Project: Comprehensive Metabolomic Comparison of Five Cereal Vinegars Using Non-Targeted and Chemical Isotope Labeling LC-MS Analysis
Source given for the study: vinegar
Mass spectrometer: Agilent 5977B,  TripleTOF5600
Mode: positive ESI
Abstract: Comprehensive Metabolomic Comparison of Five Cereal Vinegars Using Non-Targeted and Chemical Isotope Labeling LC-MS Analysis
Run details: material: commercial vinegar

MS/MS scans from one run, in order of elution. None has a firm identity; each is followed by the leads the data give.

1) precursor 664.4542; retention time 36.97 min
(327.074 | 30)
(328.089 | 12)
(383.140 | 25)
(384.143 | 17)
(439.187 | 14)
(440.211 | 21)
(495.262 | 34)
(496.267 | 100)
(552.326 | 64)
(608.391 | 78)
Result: Composition C42H64O4P+; not identified further. The selected precursor is its M+1 isotope peak.

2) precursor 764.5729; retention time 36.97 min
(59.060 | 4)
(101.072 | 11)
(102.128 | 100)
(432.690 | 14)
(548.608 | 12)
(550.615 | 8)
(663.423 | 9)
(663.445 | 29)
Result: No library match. No confident formula. Low-mass fragments fit 102.128 C6H16N+, 101.072 C4H9N2O+.

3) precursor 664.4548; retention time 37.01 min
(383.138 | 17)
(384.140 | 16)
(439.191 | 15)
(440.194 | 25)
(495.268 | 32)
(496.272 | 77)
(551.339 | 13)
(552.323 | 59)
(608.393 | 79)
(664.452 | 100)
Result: Composition C42H64O4P+; not identified further. The selected precursor is its M+1 isotope peak.

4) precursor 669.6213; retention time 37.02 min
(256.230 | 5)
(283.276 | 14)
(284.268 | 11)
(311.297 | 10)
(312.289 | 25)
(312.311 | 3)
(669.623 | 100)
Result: Composition C41H82NO5+; not identified further. The selected precursor is its M+1 isotope peak.

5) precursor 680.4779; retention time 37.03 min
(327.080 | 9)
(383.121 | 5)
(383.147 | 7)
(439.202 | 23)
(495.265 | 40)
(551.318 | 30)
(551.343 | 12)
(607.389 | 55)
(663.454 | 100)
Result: Tentatively Tris(2,4-di-tert-butylphenyl)phosphate, CC(C)(C)c1ccc(OP(=O)(Oc2ccc(C(C)(C)C)cc2C(C)(C)C)Oc2ccc(C(C)(C)C)cc2C(C)(C)C)c(C(C)(C)C)c1 (C42H63O4P, [M+NH4]+). Class: Organic phosphoric acids and derivatives.
Possible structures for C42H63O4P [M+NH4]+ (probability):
- Tris(2,4-di-tert-butylphenyl)phosphate, CC(C)(C)c1ccc(OP(=O)(Oc2ccc(C(C)(C)C)cc2C(C)(C)C)Oc2ccc(C(C)(C)C)cc2C(C)(C)C)c(C(C)(C)C)c1: 0.70
- tris(3,5-ditert-butylphenyl) phosphate, CC(C)(C)c1cc(OP(=O)(Oc2cc(C(C)(C)C)cc(C(C)(C)C)c2)Oc2cc(C(C)(C)C)cc(C(C)(C)C)c2)cc(C(C)(C)C)c1: 0.04
- not listed: 0.26
Annotated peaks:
- 439.202 C26H32O4P+
- 495.265 C30H40O4P+
- 607.389 C38H56O4P+ (C4H11N lost)
- 663.454 C42H64O4P+ (NH3 lost)

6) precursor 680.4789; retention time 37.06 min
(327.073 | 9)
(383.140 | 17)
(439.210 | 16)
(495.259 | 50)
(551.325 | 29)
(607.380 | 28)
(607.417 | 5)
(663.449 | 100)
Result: Composition C42H67NO4P+; not identified further. Another ion of the same compound would help confirm this.

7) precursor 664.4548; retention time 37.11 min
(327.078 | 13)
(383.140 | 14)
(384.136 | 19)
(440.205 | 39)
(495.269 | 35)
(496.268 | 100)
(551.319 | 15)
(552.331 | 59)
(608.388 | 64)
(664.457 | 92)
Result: Composition C42H64O4P+; not identified further. The selected precursor is its M+1 isotope peak.

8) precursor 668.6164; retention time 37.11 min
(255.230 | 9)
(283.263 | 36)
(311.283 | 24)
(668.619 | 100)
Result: Tentative composition C41H82NO5+.
Annotated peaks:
- 283.263 C18H35O2+
- 668.619 C41H82NO5+ precursor

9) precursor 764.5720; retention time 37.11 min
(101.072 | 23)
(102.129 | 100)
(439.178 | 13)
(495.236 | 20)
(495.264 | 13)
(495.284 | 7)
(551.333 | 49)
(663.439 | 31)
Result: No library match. No confident formula. Low-mass fragments fit 102.129 C6H16N+, 101.072 C4H9N2O+.

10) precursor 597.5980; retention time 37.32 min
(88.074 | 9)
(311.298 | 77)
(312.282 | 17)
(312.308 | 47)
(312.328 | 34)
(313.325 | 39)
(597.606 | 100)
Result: Composition C38H78NO3+; not identified further. The selected precursor is its M+1 isotope peak.

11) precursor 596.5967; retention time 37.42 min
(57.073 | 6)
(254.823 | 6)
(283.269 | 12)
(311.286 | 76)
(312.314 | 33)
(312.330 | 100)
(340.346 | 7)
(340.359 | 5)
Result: Composition C38H78NO3+; not identified further. This scan alone may not settle the call.

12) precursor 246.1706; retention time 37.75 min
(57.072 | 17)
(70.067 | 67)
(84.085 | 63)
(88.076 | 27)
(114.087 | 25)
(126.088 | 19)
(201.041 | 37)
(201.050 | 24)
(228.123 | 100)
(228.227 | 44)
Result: Tentative composition C12H24NO4+. This spectrum alone may not be enough to confirm it.

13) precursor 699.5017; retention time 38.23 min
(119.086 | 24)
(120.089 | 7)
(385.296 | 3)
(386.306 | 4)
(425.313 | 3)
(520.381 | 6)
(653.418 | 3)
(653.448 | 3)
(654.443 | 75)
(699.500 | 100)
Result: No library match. No confident formula. Neutral losses: C2H7N to 654.443. Low-mass fragments fit 119.086 C9H11+.

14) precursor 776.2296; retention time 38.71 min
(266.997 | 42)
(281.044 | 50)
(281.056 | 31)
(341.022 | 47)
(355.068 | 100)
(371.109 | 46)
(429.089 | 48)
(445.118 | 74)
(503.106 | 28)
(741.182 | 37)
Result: Likely siloxane background ion.

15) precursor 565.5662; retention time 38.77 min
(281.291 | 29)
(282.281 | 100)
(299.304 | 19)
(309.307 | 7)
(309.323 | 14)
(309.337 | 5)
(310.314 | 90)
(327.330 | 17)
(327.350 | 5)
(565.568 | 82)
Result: Tentative composition C36H73N2O2+. This spectrum alone may not be enough to confirm it.

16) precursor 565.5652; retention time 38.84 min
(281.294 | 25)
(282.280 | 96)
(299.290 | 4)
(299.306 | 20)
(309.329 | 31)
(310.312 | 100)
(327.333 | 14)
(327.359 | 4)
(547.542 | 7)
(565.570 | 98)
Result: [M+H]+ of C36H72N2O2; probably N-[2-(hexadecanoylamino)ethyl]octadecanamide, CCCCCCCCCCCCCCCCCC(=O)NCCNC(=O)CCCCCCCCCCCCCCC or a near isomer. Class: Fatty Acyls.
Possible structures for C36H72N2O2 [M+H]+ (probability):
- N-[2-(hexadecanoylamino)ethyl]octadecanamide, CCCCCCCCCCCCCCCCCC(=O)NCCNC(=O)CCCCCCCCCCCCCCC: 0.73
- not listed: 0.27
Annotated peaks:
- 281.294 C18H37N2+
- 282.280 C18H36NO+
- 299.306 C18H39N2O+
- 309.329 C20H41N2+
- 310.312 C20H40NO+
- 565.570 C36H73N2O2+ precursor

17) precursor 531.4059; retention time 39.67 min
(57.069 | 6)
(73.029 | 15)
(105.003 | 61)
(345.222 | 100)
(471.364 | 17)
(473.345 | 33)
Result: Tentative composition C30H59O5S+. This scan alone may not settle the call.

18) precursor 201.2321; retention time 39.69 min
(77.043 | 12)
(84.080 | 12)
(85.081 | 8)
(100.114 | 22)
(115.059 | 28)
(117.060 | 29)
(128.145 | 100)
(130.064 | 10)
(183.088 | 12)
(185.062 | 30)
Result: Tentative composition C12H29N2+. This scan alone may not settle the call. Much of the strong signal is not assigned to this ion.

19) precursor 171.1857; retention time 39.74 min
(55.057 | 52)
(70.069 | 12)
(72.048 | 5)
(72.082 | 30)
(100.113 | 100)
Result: Ion C10H23N2+, likely [M+H]+ of C10H22N2; structure open.
Annotated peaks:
- 100.113 C6H14N+ (C4H9N lost)

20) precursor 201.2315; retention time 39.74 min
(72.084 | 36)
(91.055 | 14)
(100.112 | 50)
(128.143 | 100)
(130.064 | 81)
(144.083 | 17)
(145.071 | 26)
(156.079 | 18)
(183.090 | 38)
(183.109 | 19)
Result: Ion C12H29N2+, likely [M+H]+ of C12H28N2; structure open. Much of the strong signal is not assigned to this ion.

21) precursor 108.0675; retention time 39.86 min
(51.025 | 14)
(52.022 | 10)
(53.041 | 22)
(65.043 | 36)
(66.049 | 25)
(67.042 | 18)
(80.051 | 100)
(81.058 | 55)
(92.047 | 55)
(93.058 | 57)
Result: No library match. No confident formula. Low-mass fragments fit 80.051 C5H6N+.

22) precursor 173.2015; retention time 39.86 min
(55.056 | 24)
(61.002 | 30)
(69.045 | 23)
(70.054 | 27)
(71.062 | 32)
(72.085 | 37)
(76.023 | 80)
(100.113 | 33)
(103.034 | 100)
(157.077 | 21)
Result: Ion C10H25N2+, likely [M+H]+ of C10H24N2; structure open. Much of the strong signal is not assigned to this ion.

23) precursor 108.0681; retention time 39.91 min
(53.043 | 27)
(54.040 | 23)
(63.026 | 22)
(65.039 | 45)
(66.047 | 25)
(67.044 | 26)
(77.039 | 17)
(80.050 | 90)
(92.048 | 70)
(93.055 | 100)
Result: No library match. No confident formula. Low-mass fragments fit 80.050 C5H6N+, 77.039 C6H5+, 65.039 C5H5+.

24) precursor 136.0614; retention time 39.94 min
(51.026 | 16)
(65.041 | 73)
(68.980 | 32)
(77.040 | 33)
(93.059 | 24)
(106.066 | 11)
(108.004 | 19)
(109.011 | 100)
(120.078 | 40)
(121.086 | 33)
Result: Composition C5H6N5+; not identified further. Much of the strong signal is not assigned to this ion.

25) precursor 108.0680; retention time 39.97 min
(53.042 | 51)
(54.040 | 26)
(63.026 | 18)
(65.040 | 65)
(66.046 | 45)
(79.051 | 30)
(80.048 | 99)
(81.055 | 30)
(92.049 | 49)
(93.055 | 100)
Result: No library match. No confident formula.

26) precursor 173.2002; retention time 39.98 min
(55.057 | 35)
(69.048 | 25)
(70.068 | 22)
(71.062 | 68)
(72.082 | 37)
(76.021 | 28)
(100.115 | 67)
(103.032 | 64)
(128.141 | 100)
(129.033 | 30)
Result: Tentative composition C10H25N2+. This spectrum alone may not be enough to confirm it. Much of the strong signal is not assigned to this ion.

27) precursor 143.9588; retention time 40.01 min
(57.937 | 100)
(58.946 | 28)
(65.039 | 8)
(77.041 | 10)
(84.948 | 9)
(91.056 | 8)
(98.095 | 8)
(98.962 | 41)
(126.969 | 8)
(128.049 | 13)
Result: Likely inorganic or metal-containing ion. This scan alone may not settle the call.

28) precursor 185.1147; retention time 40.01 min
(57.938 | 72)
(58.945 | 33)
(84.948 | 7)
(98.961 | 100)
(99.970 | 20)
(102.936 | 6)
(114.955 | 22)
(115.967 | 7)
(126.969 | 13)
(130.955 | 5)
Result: Likely inorganic or metal-containing ion.

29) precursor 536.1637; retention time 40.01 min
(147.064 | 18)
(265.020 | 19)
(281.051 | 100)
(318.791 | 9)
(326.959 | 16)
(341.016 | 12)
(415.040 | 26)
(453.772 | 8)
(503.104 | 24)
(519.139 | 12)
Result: Likely siloxane background ion.

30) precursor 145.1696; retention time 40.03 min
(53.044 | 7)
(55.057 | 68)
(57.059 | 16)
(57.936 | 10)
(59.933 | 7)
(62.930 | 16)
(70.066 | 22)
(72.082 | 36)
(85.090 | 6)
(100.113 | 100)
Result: Ion C8H21N2+, likely [M+H]+ of C8H20N2; structure open. Much of the strong signal is not assigned to this ion.

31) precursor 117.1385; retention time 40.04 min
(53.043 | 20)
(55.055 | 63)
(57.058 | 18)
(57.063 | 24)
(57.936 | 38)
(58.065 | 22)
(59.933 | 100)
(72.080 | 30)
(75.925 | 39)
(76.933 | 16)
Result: Ion C6H17N2+, likely [M+H]+ of C6H16N2; structure open. Much of the strong signal is not assigned to this ion.

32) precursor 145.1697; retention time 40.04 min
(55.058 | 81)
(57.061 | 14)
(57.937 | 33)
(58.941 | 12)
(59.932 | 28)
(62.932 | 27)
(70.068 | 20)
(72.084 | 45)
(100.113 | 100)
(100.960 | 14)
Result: Ion C8H21N2+, likely [M+H]+ of C8H20N2; structure open. Much of the strong signal is not assigned to this ion.

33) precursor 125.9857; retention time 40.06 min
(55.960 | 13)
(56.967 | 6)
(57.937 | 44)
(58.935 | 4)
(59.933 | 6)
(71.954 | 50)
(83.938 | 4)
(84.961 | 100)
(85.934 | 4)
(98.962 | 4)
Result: Likely inorganic or metal-containing ion.

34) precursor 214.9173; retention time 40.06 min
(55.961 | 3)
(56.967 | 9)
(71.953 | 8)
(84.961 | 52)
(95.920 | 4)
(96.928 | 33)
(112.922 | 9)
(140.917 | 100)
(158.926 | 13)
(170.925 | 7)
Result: Likely inorganic or metal-containing ion.
